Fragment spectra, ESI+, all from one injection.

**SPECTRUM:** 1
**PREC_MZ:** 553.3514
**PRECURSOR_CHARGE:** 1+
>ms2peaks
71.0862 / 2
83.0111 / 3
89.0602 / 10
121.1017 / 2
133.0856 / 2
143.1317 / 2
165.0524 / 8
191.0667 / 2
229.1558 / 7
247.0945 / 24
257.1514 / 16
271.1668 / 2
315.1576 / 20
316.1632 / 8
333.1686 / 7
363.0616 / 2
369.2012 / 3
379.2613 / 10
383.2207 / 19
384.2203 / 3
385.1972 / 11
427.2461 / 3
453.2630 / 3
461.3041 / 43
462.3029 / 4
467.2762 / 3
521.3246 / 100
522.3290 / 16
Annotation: Fragments with one fitting formula: 89.0602 C4H9O2+. Eluted at 429 s.

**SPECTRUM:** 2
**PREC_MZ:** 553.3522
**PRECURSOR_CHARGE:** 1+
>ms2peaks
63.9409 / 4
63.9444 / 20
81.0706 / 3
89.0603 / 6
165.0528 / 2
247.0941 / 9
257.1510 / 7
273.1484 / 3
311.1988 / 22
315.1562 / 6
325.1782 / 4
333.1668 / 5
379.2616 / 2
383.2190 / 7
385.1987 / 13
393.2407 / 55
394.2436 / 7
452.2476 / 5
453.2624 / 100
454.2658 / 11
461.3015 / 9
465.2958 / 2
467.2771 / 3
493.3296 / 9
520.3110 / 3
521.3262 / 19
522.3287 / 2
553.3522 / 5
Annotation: Fragments with one fitting formula: 89.0603 C4H9O2+. Eluted at 425 s.

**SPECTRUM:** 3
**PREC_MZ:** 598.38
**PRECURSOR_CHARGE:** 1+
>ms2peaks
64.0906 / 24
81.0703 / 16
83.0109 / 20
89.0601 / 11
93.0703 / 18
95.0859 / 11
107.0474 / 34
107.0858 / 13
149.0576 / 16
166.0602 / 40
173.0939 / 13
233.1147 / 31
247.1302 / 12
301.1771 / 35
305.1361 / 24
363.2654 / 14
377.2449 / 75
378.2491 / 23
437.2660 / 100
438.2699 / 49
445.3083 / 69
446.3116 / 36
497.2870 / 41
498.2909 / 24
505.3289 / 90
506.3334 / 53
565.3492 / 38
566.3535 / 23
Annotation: Fragments with one fitting formula: 107.0858 C8H11+, 95.0859 C7H11+, 93.0703 C7H9+, 89.0601 C4H9O2+, 81.0703 C6H9+. Eluted at 427 s.

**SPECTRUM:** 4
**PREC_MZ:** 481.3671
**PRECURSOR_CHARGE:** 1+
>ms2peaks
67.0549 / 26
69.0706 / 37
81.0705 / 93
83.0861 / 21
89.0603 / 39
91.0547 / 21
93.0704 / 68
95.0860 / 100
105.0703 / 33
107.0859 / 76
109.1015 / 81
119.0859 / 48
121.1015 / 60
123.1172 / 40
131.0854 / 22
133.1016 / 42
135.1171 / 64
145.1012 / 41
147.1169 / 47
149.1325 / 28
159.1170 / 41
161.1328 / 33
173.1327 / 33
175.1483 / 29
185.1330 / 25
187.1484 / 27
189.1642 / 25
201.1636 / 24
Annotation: Fragments with one fitting formula: 173.1327 C13H17+, 161.1328 C12H17+, 159.1170 C12H15+, 149.1325 C11H17+, 131.0854 C10H11+, 119.0859 C9H11+, 109.1015 C8H13+, 107.0859 C8H11+, 105.0703 C8H9+, 95.0860 C7H11+, 93.0704 C7H9+, 91.0547 C7H7+, 89.0603 C4H9O2+, 83.0861 C6H11+, 81.0705 C6H9+, 69.0706 C5H9+, 67.0549 C5H7+. Often a marker: 91.0547 (benzyl or tropylium), 89.0603 (polyethylene glycol unit); isomers are possible. Eluted at 428 s.

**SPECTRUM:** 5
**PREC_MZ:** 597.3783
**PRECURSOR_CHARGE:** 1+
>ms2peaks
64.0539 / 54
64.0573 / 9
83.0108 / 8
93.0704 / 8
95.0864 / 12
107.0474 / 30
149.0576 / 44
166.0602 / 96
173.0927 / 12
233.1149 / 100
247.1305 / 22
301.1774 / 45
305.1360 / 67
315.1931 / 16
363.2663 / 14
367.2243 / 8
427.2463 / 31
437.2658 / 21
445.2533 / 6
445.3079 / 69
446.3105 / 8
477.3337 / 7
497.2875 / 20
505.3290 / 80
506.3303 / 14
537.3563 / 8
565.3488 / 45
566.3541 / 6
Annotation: Fragments with one fitting formula: 173.0927 C7H13N2O3+, 95.0864 C7H11+, 93.0704 C7H9+. Eluted at 426 s.

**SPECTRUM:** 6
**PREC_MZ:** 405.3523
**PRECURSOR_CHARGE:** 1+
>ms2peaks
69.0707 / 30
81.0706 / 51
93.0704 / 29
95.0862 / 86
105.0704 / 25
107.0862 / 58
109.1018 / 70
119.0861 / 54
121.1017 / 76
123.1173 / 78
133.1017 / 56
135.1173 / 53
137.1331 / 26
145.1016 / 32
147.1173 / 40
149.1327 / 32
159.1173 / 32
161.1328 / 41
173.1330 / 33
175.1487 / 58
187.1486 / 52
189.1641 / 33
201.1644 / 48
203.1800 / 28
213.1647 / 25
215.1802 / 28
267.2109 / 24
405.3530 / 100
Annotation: Fragments with one fitting formula: 173.1330 C13H17+, 161.1328 C12H17+, 159.1173 C12H15+, 149.1327 C11H17+, 137.1331 C10H17+, 119.0861 C9H11+, 109.1018 C8H13+, 107.0862 C8H11+, 105.0704 C8H9+, 95.0862 C7H11+, 93.0704 C7H9+, 81.0706 C6H9+, 69.0707 C5H9+. Eluted at 425 s.

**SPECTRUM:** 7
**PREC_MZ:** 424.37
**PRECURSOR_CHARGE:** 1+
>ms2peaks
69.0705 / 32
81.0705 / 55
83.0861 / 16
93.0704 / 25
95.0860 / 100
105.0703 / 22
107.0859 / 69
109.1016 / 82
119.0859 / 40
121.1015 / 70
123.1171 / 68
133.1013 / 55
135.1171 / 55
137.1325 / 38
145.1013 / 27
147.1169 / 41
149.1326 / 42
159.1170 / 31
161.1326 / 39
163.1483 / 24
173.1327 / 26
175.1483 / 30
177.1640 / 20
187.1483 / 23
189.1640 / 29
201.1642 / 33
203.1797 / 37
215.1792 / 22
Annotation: Fragments with one fitting formula: 173.1327 C13H17+, 163.1483 C12H19+, 161.1326 C12H17+, 159.1170 C12H15+, 149.1326 C11H17+, 137.1325 C10H17+, 119.0859 C9H11+, 109.1016 C8H13+, 107.0859 C8H11+, 105.0703 C8H9+, 95.0860 C7H11+, 93.0704 C7H9+, 83.0861 C6H11+, 81.0705 C6H9+, 69.0705 C5H9+. Eluted at 426 s.

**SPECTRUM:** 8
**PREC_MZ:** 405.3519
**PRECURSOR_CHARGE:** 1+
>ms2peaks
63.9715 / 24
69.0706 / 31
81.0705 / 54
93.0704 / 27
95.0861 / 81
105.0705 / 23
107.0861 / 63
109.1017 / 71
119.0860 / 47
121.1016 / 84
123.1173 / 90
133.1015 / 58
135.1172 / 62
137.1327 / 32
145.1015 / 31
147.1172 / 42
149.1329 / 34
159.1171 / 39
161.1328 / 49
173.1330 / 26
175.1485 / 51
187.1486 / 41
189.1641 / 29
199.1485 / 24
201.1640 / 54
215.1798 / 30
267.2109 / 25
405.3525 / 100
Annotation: Fragments with one fitting formula: 173.1330 C13H17+, 161.1328 C12H17+, 159.1171 C12H15+, 149.1329 C11H17+, 137.1327 C10H17+, 119.0860 C9H11+, 109.1017 C8H13+, 107.0861 C8H11+, 105.0705 C8H9+, 95.0861 C7H11+, 93.0704 C7H9+, 81.0705 C6H9+, 69.0706 C5H9+. Eluted at 428 s.

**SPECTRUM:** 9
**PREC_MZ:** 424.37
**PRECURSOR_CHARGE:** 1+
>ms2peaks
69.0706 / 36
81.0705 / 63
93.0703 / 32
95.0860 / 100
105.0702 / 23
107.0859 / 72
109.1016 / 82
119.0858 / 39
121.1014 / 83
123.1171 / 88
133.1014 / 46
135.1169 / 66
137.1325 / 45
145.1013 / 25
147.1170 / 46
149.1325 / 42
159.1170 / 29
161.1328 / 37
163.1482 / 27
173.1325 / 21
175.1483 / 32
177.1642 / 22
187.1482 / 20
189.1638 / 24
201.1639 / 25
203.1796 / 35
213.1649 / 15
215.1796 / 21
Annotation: Fragments with one fitting formula: 173.1325 C13H17+, 163.1482 C12H19+, 161.1328 C12H17+, 159.1170 C12H15+, 149.1325 C11H17+, 137.1325 C10H17+, 119.0858 C9H11+, 109.1016 C8H13+, 107.0859 C8H11+, 105.0702 C8H9+, 95.0860 C7H11+, 93.0703 C7H9+, 81.0705 C6H9+, 69.0706 C5H9+. Eluted at 430 s.

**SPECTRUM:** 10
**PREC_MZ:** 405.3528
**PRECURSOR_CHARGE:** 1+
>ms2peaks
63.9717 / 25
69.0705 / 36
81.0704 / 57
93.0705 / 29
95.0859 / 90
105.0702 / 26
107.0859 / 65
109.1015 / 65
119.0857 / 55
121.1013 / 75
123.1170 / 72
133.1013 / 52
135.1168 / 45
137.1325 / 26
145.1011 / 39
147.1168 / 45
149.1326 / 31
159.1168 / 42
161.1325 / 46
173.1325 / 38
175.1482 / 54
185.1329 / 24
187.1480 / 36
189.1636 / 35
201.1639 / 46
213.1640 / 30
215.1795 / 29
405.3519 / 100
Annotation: Fragments with one fitting formula: 173.1325 C13H17+, 161.1325 C12H17+, 159.1168 C12H15+, 149.1326 C11H17+, 137.1325 C10H17+, 119.0857 C9H11+, 109.1015 C8H13+, 107.0859 C8H11+, 105.0702 C8H9+, 95.0859 C7H11+, 93.0705 C7H9+, 81.0704 C6H9+, 69.0705 C5H9+. Eluted at 432 s.

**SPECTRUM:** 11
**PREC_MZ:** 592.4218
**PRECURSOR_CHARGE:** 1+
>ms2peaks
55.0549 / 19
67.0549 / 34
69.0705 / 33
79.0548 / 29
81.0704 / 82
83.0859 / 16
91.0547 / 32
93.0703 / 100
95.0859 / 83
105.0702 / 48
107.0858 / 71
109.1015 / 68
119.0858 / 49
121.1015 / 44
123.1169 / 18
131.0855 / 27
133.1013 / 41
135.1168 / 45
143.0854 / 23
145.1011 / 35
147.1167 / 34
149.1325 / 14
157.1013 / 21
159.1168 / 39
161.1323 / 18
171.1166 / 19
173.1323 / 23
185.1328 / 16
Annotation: Fragments with one fitting formula: 173.1323 C13H17+, 171.1166 C13H15+, 161.1323 C12H17+, 159.1168 C12H15+, 157.1013 C12H13+, 149.1325 C11H17+, 143.0854 C11H11+, 131.0855 C10H11+, 119.0858 C9H11+, 109.1015 C8H13+, 107.0858 C8H11+, 105.0702 C8H9+, 95.0859 C7H11+, 93.0703 C7H9+, 91.0547 C7H7+, 83.0859 C6H11+, 81.0704 C6H9+, 79.0548 C6H7+, 69.0705 C5H9+, 67.0549 C5H7+, 55.0549 C4H7+. Often a marker: 91.0547 (benzyl or tropylium); isomers are possible. Eluted at 426 s.

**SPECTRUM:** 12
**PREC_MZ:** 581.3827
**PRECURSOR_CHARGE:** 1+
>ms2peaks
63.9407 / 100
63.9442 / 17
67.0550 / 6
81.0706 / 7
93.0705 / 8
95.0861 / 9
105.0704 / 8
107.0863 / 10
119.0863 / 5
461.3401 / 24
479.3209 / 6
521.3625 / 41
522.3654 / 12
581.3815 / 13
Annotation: Fragments with one fitting formula: 119.0863 C9H11+, 107.0863 C8H11+, 105.0704 C8H9+, 95.0861 C7H11+, 93.0705 C7H9+, 81.0706 C6H9+, 67.0550 C5H7+. Eluted at 429 s.

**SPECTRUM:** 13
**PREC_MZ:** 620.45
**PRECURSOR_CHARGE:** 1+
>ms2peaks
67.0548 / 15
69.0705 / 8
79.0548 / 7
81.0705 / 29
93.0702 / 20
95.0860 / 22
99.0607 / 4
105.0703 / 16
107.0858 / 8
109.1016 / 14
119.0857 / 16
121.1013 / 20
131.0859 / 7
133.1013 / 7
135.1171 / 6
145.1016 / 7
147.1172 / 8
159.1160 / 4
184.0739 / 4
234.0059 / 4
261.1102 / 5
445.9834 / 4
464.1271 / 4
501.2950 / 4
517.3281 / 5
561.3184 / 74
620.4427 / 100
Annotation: Fragments with one fitting formula: 131.0859 C10H11+, 119.0857 C9H11+, 109.1016 C8H13+, 107.0858 C8H11+, 105.0703 C8H9+, 95.0860 C7H11+, 93.0702 C7H9+, 81.0705 C6H9+, 79.0548 C6H7+, 69.0705 C5H9+, 67.0548 C5H7+. Eluted at 430 s.

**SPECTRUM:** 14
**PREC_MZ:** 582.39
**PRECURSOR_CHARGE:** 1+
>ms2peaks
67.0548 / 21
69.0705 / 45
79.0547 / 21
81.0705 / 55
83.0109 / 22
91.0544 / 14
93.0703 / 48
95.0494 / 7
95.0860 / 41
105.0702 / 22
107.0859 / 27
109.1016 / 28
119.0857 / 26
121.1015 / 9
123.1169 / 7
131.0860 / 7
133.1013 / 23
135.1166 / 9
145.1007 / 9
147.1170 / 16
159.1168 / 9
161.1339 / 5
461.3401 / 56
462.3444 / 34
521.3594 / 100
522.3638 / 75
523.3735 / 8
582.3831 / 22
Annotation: Fragments with one fitting formula: 159.1168 C12H15+, 131.0860 C10H11+, 119.0857 C9H11+, 109.1016 C8H13+, 107.0859 C8H11+, 105.0702 C8H9+, 95.0860 C7H11+, 95.0494 C6H7O+, 93.0703 C7H9+, 91.0544 C7H7+, 81.0705 C6H9+, 79.0547 C6H7+, 69.0705 C5H9+, 67.0548 C5H7+. Eluted at 430 s.

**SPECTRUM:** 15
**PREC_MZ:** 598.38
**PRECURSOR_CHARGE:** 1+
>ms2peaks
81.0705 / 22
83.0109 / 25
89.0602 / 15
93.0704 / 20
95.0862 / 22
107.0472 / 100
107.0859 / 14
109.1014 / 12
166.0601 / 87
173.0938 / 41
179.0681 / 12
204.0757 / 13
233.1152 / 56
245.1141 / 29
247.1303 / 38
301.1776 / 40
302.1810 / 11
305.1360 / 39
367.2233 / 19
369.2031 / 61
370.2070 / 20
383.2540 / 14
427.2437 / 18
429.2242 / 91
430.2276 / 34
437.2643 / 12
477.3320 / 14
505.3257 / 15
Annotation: Fragments with one fitting formula: 109.1014 C8H13+, 107.0859 C8H11+, 95.0862 C7H11+, 93.0704 C7H9+, 89.0602 C4H9O2+, 81.0705 C6H9+. Often a marker: 89.0602 (polyethylene glycol unit); isomers are possible. Eluted at 430 s.

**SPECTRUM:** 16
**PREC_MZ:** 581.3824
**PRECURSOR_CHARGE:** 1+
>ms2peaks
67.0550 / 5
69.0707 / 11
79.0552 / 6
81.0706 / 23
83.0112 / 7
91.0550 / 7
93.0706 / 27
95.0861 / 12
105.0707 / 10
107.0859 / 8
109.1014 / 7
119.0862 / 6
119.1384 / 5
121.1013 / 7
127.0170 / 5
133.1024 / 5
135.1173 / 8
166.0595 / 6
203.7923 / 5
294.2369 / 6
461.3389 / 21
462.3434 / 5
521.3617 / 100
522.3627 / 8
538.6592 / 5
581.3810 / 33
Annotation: Fragments with one fitting formula: 119.0862 C9H11+, 109.1014 C8H13+, 107.0859 C8H11+, 105.0707 C8H9+, 95.0861 C7H11+, 93.0706 C7H9+, 91.0550 C7H7+, 81.0706 C6H9+, 79.0552 C6H7+, 69.0707 C5H9+, 67.0550 C5H7+. Eluted at 425 s.

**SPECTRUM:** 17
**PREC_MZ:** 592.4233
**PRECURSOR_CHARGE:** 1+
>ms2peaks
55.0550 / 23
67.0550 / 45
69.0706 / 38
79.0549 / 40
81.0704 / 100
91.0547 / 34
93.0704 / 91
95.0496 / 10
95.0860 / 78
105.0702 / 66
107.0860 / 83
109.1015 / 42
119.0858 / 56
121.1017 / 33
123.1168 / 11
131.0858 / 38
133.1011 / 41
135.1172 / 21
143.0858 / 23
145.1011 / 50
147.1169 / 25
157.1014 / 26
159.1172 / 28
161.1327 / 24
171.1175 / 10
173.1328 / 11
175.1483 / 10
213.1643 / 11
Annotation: Fragments with one fitting formula: 173.1328 C13H17+, 171.1175 C13H15+, 161.1327 C12H17+, 159.1172 C12H15+, 157.1014 C12H13+, 143.0858 C11H11+, 131.0858 C10H11+, 119.0858 C9H11+, 109.1015 C8H13+, 107.0860 C8H11+, 105.0702 C8H9+, 95.0860 C7H11+, 95.0496 C6H7O+, 93.0704 C7H9+, 91.0547 C7H7+, 81.0704 C6H9+, 79.0549 C6H7+, 69.0706 C5H9+, 67.0550 C5H7+, 55.0550 C4H7+. Often a marker: 91.0547 (benzyl or tropylium); isomers are possible. Eluted at 430 s.

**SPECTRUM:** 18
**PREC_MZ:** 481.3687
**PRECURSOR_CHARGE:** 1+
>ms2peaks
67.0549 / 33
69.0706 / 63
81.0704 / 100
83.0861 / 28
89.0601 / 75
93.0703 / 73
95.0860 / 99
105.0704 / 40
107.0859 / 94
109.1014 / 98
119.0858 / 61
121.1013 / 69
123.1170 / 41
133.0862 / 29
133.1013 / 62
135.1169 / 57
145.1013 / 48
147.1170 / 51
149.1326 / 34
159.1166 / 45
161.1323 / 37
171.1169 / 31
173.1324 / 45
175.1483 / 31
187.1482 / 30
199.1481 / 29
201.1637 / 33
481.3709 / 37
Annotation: Fragments with one fitting formula: 173.1324 C13H17+, 171.1169 C13H15+, 161.1323 C12H17+, 159.1166 C12H15+, 149.1326 C11H17+, 119.0858 C9H11+, 109.1014 C8H13+, 107.0859 C8H11+, 105.0704 C8H9+, 95.0860 C7H11+, 93.0703 C7H9+, 89.0601 C4H9O2+, 83.0861 C6H11+, 81.0704 C6H9+, 69.0706 C5H9+, 67.0549 C5H7+. Often a marker: 89.0601 (polyethylene glycol unit); isomers are possible. Eluted at 432 s.

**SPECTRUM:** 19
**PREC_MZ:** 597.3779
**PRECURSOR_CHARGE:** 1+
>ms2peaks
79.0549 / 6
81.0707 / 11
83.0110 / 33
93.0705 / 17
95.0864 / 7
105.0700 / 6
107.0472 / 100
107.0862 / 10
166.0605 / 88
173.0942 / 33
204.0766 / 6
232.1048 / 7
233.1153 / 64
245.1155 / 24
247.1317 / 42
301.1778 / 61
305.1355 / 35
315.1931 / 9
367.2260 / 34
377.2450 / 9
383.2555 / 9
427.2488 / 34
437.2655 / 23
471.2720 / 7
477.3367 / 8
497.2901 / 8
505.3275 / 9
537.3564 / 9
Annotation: Fragments with one fitting formula: 107.0862 C8H11+, 105.0700 C8H9+, 95.0864 C7H11+, 93.0705 C7H9+, 81.0707 C6H9+, 79.0549 C6H7+. Eluted at 429 s.

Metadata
Organism: Euphorbiaceae
Instrument: Q-Exactive Plus
Preparation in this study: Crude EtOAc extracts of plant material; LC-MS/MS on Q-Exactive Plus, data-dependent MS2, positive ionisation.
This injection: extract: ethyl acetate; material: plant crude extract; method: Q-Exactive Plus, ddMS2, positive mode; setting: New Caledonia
Title: New Caledonian Euphorbiaceae part2
